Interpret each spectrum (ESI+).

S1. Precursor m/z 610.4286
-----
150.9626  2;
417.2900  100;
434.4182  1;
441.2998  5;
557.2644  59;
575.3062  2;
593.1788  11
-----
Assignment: Composition C34H60NO8+; not identified further. This scan alone may not settle the call. RT 558 s.

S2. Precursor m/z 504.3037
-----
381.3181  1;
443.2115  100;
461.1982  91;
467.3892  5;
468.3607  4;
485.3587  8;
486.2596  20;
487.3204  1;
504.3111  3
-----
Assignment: Composition C23H48NNaO7P+; not identified further. This scan alone may not settle the call. Some main peaks are unassigned, so the spectrum may be mixed. RT 559 s.

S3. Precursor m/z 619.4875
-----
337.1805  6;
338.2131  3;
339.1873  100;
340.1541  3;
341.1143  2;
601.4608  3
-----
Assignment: Tentative composition C36H68NaO6+. This scan alone may not settle the call. Some main peaks are unassigned, so the spectrum may be mixed. RT 561 s.

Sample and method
Organism or sample type: Homo sapiens
Acquired on: LTQ Velos ETD
Study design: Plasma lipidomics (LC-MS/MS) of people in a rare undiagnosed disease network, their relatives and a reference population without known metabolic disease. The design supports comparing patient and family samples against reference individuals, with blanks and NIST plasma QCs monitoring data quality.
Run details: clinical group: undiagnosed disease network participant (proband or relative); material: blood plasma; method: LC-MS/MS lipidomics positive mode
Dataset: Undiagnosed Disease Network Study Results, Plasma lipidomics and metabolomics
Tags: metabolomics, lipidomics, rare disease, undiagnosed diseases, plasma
